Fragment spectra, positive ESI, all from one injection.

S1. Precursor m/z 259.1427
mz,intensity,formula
110.0705,7,
112.0735,4,
135.0683,3,
141.0691,5,C11H9+
156.1000,10,
157.0882,3,
168.0807,4,C12H10N+ loss of C3H9NO2
169.0782,4,
170.0726,4,
170.0978,3,
171.0906,4,C11H11N2+ loss of C4H8O2
180.0782,4,
182.0855,11,
183.0915,13,C12H11N2+ loss of C3H8O2
184.0946,4,
197.1065,5,C13H13N2+ loss of C2H6O2
213.0945,6,
215.1168,46,C13H15N2O+ loss of C2H4O
216.1178,16,
227.1182,8,C14H15N2O+ loss of CH4O
228.1234,4,
259.1423,100,C15H19N2O2+ (precursor)
Call: Ion formula probably C15H19N2O2+. (p = 0.66). It comes off at 1.5 min.

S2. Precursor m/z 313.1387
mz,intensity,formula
101.0595,23,C5H9O2+
152.0682,20,
162.0912,48,C10H12NO+
164.1056,22,
173.1306,33,
176.1036,19,
189.1011,32,C11H13N2O+
190.0864,31,C11H12NO2+
192.1013,54,C11H14NO2+
194.0790,19,
208.0952,100,
210.1120,20,C11H16NO3+
217.0956,26,
218.0804,50,C12H12NO3+ loss of C2H9NO3
220.0943,23,
220.1293,18,
232.0938,30,
236.0894,40,
250.1089,22,C13H16NO4+ loss of CH5NO2
260.0913,58,C14H14NO4+ loss of 2 H2O + NH3
278.1004,26,
311.1619,20,
Call: Ion formula probably C14H21N2O6+. (p = 0.59). It comes off at 1.5 min.

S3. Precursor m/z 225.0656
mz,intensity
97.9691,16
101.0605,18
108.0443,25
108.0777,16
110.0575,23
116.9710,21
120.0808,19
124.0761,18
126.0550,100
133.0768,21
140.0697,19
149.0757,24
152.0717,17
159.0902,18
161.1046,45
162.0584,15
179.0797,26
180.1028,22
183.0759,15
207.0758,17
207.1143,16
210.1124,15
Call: Ion formula probably C13H9N2O2+. Another ion of the same compound would help confirm this. Much of the strong signal is not assigned to this ion. It comes off at 1.5 min.

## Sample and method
Sample origin: Homo sapiens
Instrument: maXis
Method: aqueous extract, maXis
Material: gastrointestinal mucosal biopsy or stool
Dataset: Human dataset
